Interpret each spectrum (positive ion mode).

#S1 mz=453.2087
123.0410(100) <C5H8NaO2+>
137.0584(36)
163.0727(23) <C8H12NaO2+>
177.0870(22)
181.0841(31)
193.0811(29)
195.0974(30)
197.0803(27) <C10H13O4+>
205.0833(21) <C10H14NaO3+>
209.0782(74) <C9H14NaO4+>
237.1094(40) <C11H18NaO4+>
239.0891(24) <C10H16NaO5+>
249.1103(21) <C14H17O4+>
251.1248(43) <C12H20NaO4+>
265.1046(22) <C12H18NaO5+>
267.1208(41) <C14H19O5+>
293.1340(26) <C14H22NaO5+>
295.1528(22) <C16H23O5+>
323.1445(30) <C15H24NaO6+>
325.1601(32) <C15H26NaO6+>
451.2334(38)
453.2124(29) <C21H34NaO9+ (precursor)>
Interpretation: Likely formula C21H34O9 ([M+Na]+, ion C21H34NaO9+). Estimated probability 0.75. Eluted at 12.5 min.

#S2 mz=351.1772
123.0402(29)
123.0802(16) <C8H11O+>
163.0735(19)
177.0880(11) <C9H14NaO2+>
179.0663(37) <C8H12NaO3+>
193.0818(22)
209.0785(26) <C9H14NaO4+>
221.1136(11) <C11H18NaO3+>
223.0933(26) <C10H16NaO4+>
235.0935(67) <C11H16NaO4+>
235.1286(15) <C12H20NaO3+>
237.1080(31) <C11H18NaO4+>
279.1219(10)
291.1201(18) <C14H20NaO5+ (loss of C3H8O)>
291.1540(23)
293.1349(100) <C14H22NaO5+ (loss of C3H6O)>
294.1358(16)
295.1506(16) <C14H24NaO5+ (loss of C3H4O)>
349.1611(28)
349.1990(26)
349.2326(10)
351.1773(58) <C17H28NaO6+ (precursor)>
Interpretation: Likely formula C17H28O6 ([M+Na]+, ion C17H28NaO6+). Estimated probability 0.82. Eluted at 12.5 min.

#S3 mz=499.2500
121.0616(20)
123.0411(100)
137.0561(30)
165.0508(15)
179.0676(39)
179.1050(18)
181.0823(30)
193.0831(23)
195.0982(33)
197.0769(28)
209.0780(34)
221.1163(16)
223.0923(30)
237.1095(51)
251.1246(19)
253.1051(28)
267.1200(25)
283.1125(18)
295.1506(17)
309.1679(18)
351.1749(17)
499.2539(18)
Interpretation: Formula: undetermined. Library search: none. Eluted at 12.6 min.

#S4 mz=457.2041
121.0609(23)
123.0411(100) <C5H8NaO2+>
137.0558(54)
165.0512(33) <C7H10NaO3+>
179.0660(20)
181.0838(44) <C8H14NaO3+>
193.0834(38) <C9H14NaO3+>
195.0990(25) <C9H16NaO3+>
197.0766(34)
207.0984(17) <C10H16NaO3+>
209.0771(69) <C9H14NaO4+>
223.0920(25)
235.1276(16)
237.1091(43) <C11H18NaO4+>
251.1258(16) <C14H19O4+>
253.1061(22) <C13H17O5+>
255.1197(25) <C11H20NaO5+>
267.1180(33)
283.1179(22) <C14H19O6+>
295.1535(28) <C16H23O5+>
311.1447(16) <C14H24NaO6+>
455.2213(20)
Interpretation: Likely formula C20H34O10 ([M+Na]+, ion C20H34NaO10+). Estimated probability 0.83. Eluted at 12.6 min.

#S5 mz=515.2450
123.0408(100)
137.0558(63)
179.0654(19) <C5H11N2O5+>
181.0829(46) <C6H9N6O+>
193.0826(20) <C7H9N6O+>
195.0975(45)
197.0780(58) <C6H9N6O2+>
209.0766(58)
211.0949(31) <C11H15O4+>
217.1024(19)
223.0930(39) <C8H11N6O2+>
237.1092(54) <C9H13N6O2+>
251.1257(26) <C12H17N3O3+•>
253.1037(18) <C9H13N6O3+>
255.1211(22) <C13H19O5+>
265.1085(19) <C15H13N4O+>
267.1208(29)
283.1115(26)
295.1508(19) <C12H19N6O3+>
309.1666(20) <C13H21N6O3+>
311.1440(20)
325.1623(23)
Interpretation: Ion formula probably C21H35N6O9+. The call may need more than this one scan. Estimated probability 0.81. Eluted at 12.6 min.

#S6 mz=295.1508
121.0625(5) <C6H10NaO+>
123.0413(19) <C5H8NaO2+>
125.0927(4)
137.0560(9)
137.0952(7) <C9H13O+>
163.0718(12) <C8H12NaO2+>
165.0885(5) <C8H14NaO2+>
179.0666(100) <C8H12NaO3+>
180.0694(9)
181.0834(5) <C8H14NaO3+>
193.0821(4)
195.0975(27)
221.1120(7)
223.0925(12) <C10H16NaO4+ (loss of C4H8O)>
235.0926(25) <C11H16NaO4+ (loss of C3H8O)>
235.1294(15) <C12H20NaO3+ (loss of C2H4O2)>
237.1087(89) <C11H18NaO4+ (loss of C3H6O)>
238.1106(10)
249.1066(6)
293.1346(18)
293.1678(7)
295.1479(21) <C14H24NaO5+ (precursor)>
Interpretation: Ion formula probably C14H24NaO5+. Estimated probability 0.80. Eluted at 12.7 min.
Candidates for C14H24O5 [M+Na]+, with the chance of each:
1,2-bis[(4S)-2,2-dimethyl-1,3-dioxolan-4-yl]but-3-en-2-ol, C=CC(O)(CC1COC(C)(C)O1)C1COC(C)(C)O1, p=0.16
not listed, p=0.84

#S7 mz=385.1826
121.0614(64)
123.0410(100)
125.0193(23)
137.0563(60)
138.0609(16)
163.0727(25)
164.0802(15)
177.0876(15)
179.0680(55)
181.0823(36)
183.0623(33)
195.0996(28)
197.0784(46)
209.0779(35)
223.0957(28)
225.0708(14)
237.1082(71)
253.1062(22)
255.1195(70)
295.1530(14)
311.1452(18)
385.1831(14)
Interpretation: Formula candidates: C17H30NaO8+ (80% of fragment height). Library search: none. Eluted at 12.7 min.

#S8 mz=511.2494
121.0622(38) <C6H7N3+•>
123.0407(100)
137.0564(63)
163.0726(21) <C6H7N6+>
179.0672(35) <C6H7N6O+>
181.0818(36)
193.0831(56) <C7H9N6O+>
195.0979(23)
197.0788(43) <C8H11N3O3+•>
207.0983(29) <C8H11N6O+>
209.0776(77) <C7H9N6O2+>
223.0956(24) <C12H15O4+>
235.1300(42) <C10H15N6O+>
237.1091(64) <C9H13N6O2+>
249.1101(22)
251.0897(27) <C13H15O5+>
253.1040(26) <C9H13N6O3+>
267.1198(62) <C10H15N6O3+>
279.1207(26)
307.1503(28)
509.2637(37)
511.2529(27) <C22H35N6O8+ (precursor)>
Interpretation: Ion formula probably C22H35N6O8+. The call may need more than this one scan. Estimated probability 0.73. Eluted at 12.7 min.

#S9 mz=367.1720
121.0611(30) <C6H10NaO+>
123.0409(71) <C5H8NaO2+>
137.0558(34)
165.0522(19) <C7H10NaO3+>
179.0670(85) <C8H12NaO3+>
181.0830(40) <C8H14NaO3+>
183.0610(20)
193.0844(36) <C11H13O3+>
195.0993(24) <C9H16NaO3+>
197.0776(20) <C8H14NaO4+>
209.0775(93) <C9H14NaO4+>
219.0986(18) <C11H16NaO3+>
223.0924(27) <C10H16NaO4+>
235.1296(25) <C12H20NaO3+>
237.1096(100) <C11H18NaO4+>
249.1088(24) <C12H18NaO4+>
251.1262(18) <C14H19O4+>
293.1349(31) <C14H22NaO5+ (loss of C3H6O2)>
307.1519(19)
309.1678(24) <C17H25O5+ (loss of H3NaO2)>
365.1936(35)
367.1726(28) <C17H28NaO7+ (precursor)>
Interpretation: Ion formula probably C17H28NaO7+. The call may need more than this one scan. Estimated probability 0.68. Eluted at 12.8 min.

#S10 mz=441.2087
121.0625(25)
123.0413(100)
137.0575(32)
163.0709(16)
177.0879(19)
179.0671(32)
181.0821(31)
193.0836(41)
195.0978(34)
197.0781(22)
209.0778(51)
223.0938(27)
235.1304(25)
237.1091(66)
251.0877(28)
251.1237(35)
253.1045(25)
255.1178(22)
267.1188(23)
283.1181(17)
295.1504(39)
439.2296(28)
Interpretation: Mass differences fit C6H10O4 to 295.1504. Formula candidates: C20H34NaO9+ (91% of fragment height). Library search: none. Eluted at 12.8 min.

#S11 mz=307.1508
123.0428(17) <C7H7O2+>
125.0211(7) <C4H6NaO3+>
163.0729(8) <C8H12NaO2+>
179.0674(18) <C8H12NaO3+>
191.0674(8) <C9H12NaO3+>
207.1003(7) <C12H15O3+>
219.0955(8)
219.1333(11)
221.1174(10) <C13H17O3+ (loss of C2H7NaO2)>
235.1306(11) <C12H20NaO3+ (loss of C3H4O2)>
247.0959(35)
248.0973(7)
249.1080(72) <C12H18NaO4+ (loss of C3H6O)>
249.1452(10) <C13H22NaO3+ (loss of C2H2O2)>
250.1110(11)
251.0888(14) <C11H16NaO5+ (loss of C4H8)>
251.1245(38) <C12H20NaO4+ (loss of C3H4O)>
305.1018(9)
305.1342(26)
305.1688(47)
305.2073(39)
307.1510(100) <C15H24NaO5+ (precursor)>
Interpretation: Ion formula probably C15H24NaO5+. Estimated probability 0.76. Eluted at 12.8 min.

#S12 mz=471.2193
123.0408(100) <C5H8NaO2+>
137.0555(43)
179.0690(19) <C10H11O3+>
179.1045(17) <C9H16NaO2+>
181.0847(32) <C10H13O3+>
193.0828(29) <C9H14NaO3+>
195.0978(19) <C9H16NaO3+>
197.0760(37)
207.0974(19)
209.0775(83) <C9H14NaO4+>
223.0936(17) <C10H16NaO4+>
235.1282(16)
237.1075(44)
251.0859(15)
251.1240(19) <C12H20NaO4+>
265.1032(15) <C12H18NaO5+>
267.1201(40) <C12H20NaO5+>
281.1350(19) <C13H22NaO5+>
283.1144(26) <C12H20NaO6+>
323.1462(14) <C15H24NaO6+>
341.1566(15) <C15H26NaO7+>
471.2223(17) <C21H36NaO10+ (precursor)>
Interpretation: Ion formula probably C21H36NaO10+. Another ion of the same compound would help confirm this. Estimated probability 0.56. Eluted at 12.9 min.

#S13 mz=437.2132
123.0403(93) <C5H8NaO2+>
177.0890(34) <C9H14NaO2+>
179.0655(48)
193.0820(73) <C9H14NaO3+>
195.0989(34) <C9H16NaO3+>
205.0810(27)
207.0989(32) <C10H16NaO3+>
209.0785(100) <C9H14NaO4+>
223.0939(30) <C10H16NaO4+>
235.1320(35) <C14H19O3+>
237.1094(64) <C11H18NaO4+>
249.1090(28) <C12H18NaO4+>
251.0914(31) <C13H15O5+>
251.1246(38) <C12H20NaO4+>
265.1042(31) <C12H18NaO5+>
267.1196(26) <C12H20NaO5+>
277.1416(27) <C16H21O4+>
307.1490(35)
435.1926(34)
435.2399(31)
435.2594(31)
437.2110(80) <C21H34NaO8+ (precursor)>
Interpretation: Likely formula C21H34O8 ([M+Na]+, ion C21H34NaO8+). This scan alone may not settle the call. Estimated probability 0.76. Eluted at 12.9 min.

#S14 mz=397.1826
123.0413(38) <C5H8NaO2+>
137.0567(27)
163.0719(16) <C8H12NaO2+>
177.0873(17) <C9H14NaO2+>
179.0680(28) <C8H12NaO3+>
179.1035(17) <C9H16NaO2+>
181.0829(26) <C8H14NaO3+>
183.0621(18) <C7H12NaO4+>
191.0658(22)
193.0827(42) <C9H14NaO3+>
197.0774(30) <C8H14NaO4+>
207.0986(27) <C10H16NaO3+>
209.0780(100) <C9H14NaO4+>
221.1147(15) <C11H18NaO3+>
223.0945(33)
237.1091(66) <C11H18NaO4+>
251.0872(15) <C11H16NaO5+>
265.1054(16)
267.1205(22) <C12H20NaO5+>
395.1699(23)
395.1957(23)
397.1855(35) <C18H30NaO8+ (precursor)>
Interpretation: Likely formula C18H30O8 ([M+Na]+, ion C18H30NaO8+). Estimated probability 0.86. Eluted at 12.9 min.

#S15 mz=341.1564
121.0607(28)
123.0415(25) <C5H8NaO2+>
137.0562(17)
138.0654(11)
155.0663(11)
163.0721(10) <C8H12NaO2+>
165.0502(13)
179.0674(21) <C8H12NaO3+>
181.0840(23)
183.0611(44)
193.0842(20)
197.0790(13)
209.0775(100) <C9H14NaO4+>
211.0914(17)
235.1303(20) <C12H20NaO3+>
237.1106(16) <C13H17O4+>
255.1203(14) <C11H20NaO5+ (loss of C4H6O2)>
265.1002(12)
281.0974(10) <C12H18NaO6+ (loss of C3H8O)>
339.1377(28)
339.1753(15)
341.1557(31) <C15H26NaO7+ (precursor)>
Interpretation: Ion formula probably C15H26NaO7+. Another ion of the same compound would help confirm this. Estimated probability 0.90. Eluted at 13.0 min.

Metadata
Source given for the study: Homo sapiens
Mass spectrometer: maXis
Preparation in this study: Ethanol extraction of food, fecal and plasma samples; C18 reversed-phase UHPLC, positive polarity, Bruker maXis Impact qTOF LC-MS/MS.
Extract: ethanol
Material: celery
Method: C18 RP-UHPLC, positive polarity, Bruker maXis Impact
Data set: CIAO C18-LC-MS/MS Positive Polarity
Keywords: fecal, plasma, food
